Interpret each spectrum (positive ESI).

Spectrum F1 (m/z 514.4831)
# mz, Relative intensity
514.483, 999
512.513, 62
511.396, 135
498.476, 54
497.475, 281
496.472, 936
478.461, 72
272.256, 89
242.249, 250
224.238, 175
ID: Likely the lipid Cer 31:0;O3 (C31H63NO4, [M+H]+). This scan alone may not settle the call. Confidence 0.70. RT 8.9 min.
Peak formulas, by exact mass: 514.483 precursor; 496.472 C31H62NO3+ (loss of H2O); 478.461 C31H60NO2+ (loss of 2 H2O); 272.256 C16H34NO2+

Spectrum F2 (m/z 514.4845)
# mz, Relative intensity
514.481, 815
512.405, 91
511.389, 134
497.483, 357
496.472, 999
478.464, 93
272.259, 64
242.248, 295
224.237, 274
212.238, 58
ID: C31H64NO4+; most likely C31H63NO4 as [M+H]+. No structure assigned. Likely class: Sphingolipids. Confidence 0.78. RT 8.9 min.
Peak formulas, by exact mass: 514.481 precursor; 496.472 C31H62NO3+ (loss of H2O); 224.237 C15H30N+

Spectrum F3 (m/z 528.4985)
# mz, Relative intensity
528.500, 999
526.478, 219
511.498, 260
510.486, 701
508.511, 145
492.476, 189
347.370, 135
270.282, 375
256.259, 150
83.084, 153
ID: Losses from the precursor: H2O to 510.486, 2 H2O to 492.476. Small ions: 83.084 C6H11+. No formula scored well. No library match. RT 8.9 min.

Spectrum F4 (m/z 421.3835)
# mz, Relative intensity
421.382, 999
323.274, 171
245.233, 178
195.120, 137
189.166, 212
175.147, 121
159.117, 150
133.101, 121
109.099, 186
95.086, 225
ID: Best ion formula, uncertain: C31H49+. This scan alone may not settle the call. RT 8.9 min.

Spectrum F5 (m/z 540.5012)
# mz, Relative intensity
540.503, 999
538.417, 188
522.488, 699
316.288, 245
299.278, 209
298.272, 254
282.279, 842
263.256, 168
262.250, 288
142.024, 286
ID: Losses from the precursor: H2O to 522.488. No formula scored well. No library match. RT 8.9 min.

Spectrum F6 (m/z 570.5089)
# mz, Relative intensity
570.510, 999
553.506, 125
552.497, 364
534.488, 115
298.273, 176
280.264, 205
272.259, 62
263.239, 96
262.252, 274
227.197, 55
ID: Losses from the precursor: H2O to 552.497. No formula scored well. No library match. RT 8.9 min.

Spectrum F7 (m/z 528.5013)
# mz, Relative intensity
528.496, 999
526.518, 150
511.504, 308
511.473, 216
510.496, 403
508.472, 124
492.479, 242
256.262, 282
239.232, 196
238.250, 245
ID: Losses from the precursor: NH3 to 511.473, 2 H2O to 492.479. No formula scored well. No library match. RT 8.9 min.

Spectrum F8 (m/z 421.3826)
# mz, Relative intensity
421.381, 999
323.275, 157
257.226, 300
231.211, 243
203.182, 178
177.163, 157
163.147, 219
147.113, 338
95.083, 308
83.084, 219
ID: Best ion formula, uncertain: C31H49+. This scan alone may not settle the call. RT 8.9 min.

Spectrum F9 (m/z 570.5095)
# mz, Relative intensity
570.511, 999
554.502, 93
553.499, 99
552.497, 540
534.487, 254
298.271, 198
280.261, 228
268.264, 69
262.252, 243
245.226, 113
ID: Losses from the precursor: H2O to 552.497, 2 H2O to 534.487. Ranked ion formulas (unconfirmed): C34H68NO5+, score 0.93. Top candidate: [M+H]+ of C34H67NO5. If C34H68NO5+: peaks explained: 552.497 C34H66NO4+, 534.487 C34H64NO3+, 298.271 C18H36NO2+, 280.261 C18H34NO+, 262.252 C18H32N+, 245.226 C18H29+. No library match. RT 8.9 min.

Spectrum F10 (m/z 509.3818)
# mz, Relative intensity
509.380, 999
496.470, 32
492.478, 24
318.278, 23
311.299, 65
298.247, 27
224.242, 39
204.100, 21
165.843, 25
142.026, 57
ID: Best ion formula, uncertain: C30H53O6+. This scan alone may not settle the call. RT 8.9 min.

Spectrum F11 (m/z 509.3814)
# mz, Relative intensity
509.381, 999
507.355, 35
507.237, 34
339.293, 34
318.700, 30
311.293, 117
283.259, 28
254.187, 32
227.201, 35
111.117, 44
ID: Best ion formula, uncertain: C30H53O6+. This scan alone may not settle the call. RT 8.9 min.

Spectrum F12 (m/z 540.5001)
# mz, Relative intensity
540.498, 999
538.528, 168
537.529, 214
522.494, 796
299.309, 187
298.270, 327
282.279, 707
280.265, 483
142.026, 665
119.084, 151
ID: The ion is C33H66NO4+. This scan alone may not settle the call. RT 8.9 min.

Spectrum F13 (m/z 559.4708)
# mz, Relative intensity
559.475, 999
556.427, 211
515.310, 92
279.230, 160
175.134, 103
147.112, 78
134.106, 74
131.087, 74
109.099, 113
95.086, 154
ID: Small ions: 95.086 C7H11+. No formula scored well. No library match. RT 8.9 min.

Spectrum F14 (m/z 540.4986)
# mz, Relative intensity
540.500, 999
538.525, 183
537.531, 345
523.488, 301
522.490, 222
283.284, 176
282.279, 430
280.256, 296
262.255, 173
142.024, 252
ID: No formula scored well. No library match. RT 8.9 min.

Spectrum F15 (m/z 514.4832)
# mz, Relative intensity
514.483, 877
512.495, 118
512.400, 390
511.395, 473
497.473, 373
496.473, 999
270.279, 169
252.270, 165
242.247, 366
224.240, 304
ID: The ion is C31H64NO4+. This scan alone may not settle the call. RT 8.9 min.

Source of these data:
Species: Homo sapiens
Acquired on: maXis impact HD
Sample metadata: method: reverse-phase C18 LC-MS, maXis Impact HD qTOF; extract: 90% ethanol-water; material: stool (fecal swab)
Data set: American Gut Phase 1 - Metabolomics
